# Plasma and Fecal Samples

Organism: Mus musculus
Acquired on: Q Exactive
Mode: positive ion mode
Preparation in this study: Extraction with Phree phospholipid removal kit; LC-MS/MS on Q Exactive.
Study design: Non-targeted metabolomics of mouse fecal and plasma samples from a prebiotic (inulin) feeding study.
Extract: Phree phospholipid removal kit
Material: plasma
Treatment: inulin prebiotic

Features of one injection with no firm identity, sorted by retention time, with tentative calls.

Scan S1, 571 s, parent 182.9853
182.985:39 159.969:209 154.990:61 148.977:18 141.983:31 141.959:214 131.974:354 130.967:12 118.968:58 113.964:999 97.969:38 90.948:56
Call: Reads as inorganic or metal-containing ion. Confidence 0.80.

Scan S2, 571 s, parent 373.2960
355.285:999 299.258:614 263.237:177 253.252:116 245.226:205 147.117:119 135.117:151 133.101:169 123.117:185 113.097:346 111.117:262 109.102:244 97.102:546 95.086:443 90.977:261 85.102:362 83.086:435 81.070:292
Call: Assigned ions: 355.285 C21H39O4+, 299.258 C18H35O3+. Ion C21H41O5+, likely [M+H]+ of C21H40O5; structure open. Confidence 0.99.

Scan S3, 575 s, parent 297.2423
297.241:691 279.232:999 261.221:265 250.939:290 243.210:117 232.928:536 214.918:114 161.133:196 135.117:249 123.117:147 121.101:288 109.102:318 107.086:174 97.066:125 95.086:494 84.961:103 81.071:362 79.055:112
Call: Losses from the precursor: H2O to 279.232, 2 H2O to 261.221, 3 H2O to 243.210.

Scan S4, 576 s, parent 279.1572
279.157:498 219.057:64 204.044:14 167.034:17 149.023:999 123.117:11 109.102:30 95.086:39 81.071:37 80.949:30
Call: Ion formula probably C14H24NaO4+. This scan alone may not settle the call.

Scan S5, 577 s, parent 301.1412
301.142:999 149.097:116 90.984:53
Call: Tentatively 2-O-butan-2-yl 1-O-butyl benzene-1,2-dicarboxylate, CCCCOC(=O)c1ccccc1C(=O)OC(C)CC or a related isomer (C16H22O4, [M+Na]+). Likely class: Benzene and substituted derivatives. This ion alone may not settle the call. Confidence 0.51.

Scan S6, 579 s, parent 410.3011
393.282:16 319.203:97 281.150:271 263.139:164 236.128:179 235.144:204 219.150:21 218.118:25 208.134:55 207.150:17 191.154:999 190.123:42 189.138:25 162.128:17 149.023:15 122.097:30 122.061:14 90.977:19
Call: Fragments: 281.150 C14H21N2O4+, 236.128 C13H18NO3+, 235.144 C13H19N2O2+, 208.134 C12H18NO2+, 191.154 C12H19N2+, 190.123 C12H16NO+. Ion C22H40N3O4+, likely [M+NH4]+ of C22H36N2O4; structure open. Confidence 0.84.

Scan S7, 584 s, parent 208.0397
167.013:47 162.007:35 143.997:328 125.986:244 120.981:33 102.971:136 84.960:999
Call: Likely calcium adduct ion: CaC7H10N3O2+. Confidence 0.80.

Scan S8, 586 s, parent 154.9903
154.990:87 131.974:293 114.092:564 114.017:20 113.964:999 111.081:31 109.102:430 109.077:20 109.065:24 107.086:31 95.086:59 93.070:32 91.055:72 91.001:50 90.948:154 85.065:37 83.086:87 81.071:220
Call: Likely iron adduct ion: FeC4H7N2O+. Confidence 0.92.

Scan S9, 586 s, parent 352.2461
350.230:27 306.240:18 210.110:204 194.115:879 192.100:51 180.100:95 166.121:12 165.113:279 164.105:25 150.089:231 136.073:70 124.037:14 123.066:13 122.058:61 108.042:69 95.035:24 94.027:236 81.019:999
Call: Peaks explained: 194.115 C9H17NNaO2+, 165.113 C7H17O4+, 81.019 CH5O4+. Ion C18H35NNaO4+, likely [M+Na]+ of C18H35NO4; structure open. Confidence 0.78.
Candidates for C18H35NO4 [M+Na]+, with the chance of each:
- 0.19 CCCCCCCCC1OOC(CCCCCCCC(N)=O)O1 (in silico)
- 0.81 other

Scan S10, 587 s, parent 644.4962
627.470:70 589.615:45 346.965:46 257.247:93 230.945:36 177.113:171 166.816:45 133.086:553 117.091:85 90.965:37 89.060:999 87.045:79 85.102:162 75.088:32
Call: Fragment formulas: 177.113 C8H17O4+, 133.086 C6H13O3+, 89.060 C4H9O2+, 85.102 C6H13+. Tentatively CCCCCCCCCCCCOCCOCCOCCOCCOCCOCCOCCOCCOCCOCCO or a related isomer (C32H66O11, [M+NH4]+). Likely class: Organooxygen compounds. Confidence 0.62.
Candidates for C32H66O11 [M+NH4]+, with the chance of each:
- 0.62 CCCCCCCCCCCCOCCOCCOCCOCCOCCOCCOCCOCCOCCOCCO
- 0.38 other

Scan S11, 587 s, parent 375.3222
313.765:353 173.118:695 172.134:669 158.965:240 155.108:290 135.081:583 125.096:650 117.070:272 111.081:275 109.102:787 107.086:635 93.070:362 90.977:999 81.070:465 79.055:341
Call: Ion formula probably C20H43N2O4+. This ion alone may not settle the call. Confidence 0.70.

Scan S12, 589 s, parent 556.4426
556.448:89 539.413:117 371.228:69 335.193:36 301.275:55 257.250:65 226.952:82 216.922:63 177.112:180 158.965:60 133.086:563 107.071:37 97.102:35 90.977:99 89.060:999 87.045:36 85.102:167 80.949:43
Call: Peaks explained: 177.112 C8H17O4+, 133.086 C6H13O3+, 89.060 C4H9O2+, 85.102 C6H13+. Tentatively Octaethylene glycol monododecyl ether, CCCCCCCCCCCCOCCOCCOCCOCCOCCOCCOCCOCCO or a related isomer (C28H58O9, [M+NH4]+). Likely class: Organooxygen compounds. Confidence 0.56.
Candidates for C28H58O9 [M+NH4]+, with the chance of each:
- 0.56 Octaethylene glycol monododecyl ether, CCCCCCCCCCCCOCCOCCOCCOCCOCCOCCOCCOCCO
- 0.44 other

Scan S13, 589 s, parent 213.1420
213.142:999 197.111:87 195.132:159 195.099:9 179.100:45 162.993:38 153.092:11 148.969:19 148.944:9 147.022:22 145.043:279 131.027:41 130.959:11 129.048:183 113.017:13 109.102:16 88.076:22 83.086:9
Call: Losses from the precursor: H2O to 195.132.

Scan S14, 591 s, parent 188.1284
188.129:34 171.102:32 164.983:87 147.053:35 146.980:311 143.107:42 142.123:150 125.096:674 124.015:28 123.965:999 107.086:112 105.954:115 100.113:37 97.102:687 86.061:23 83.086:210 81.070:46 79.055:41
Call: Ion formula C9H18NO3+; adduct and structure open. Confidence 0.96.

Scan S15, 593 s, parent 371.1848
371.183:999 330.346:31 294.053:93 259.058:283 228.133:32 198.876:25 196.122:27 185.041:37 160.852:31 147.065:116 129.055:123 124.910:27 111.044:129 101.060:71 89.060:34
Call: Unassigned.
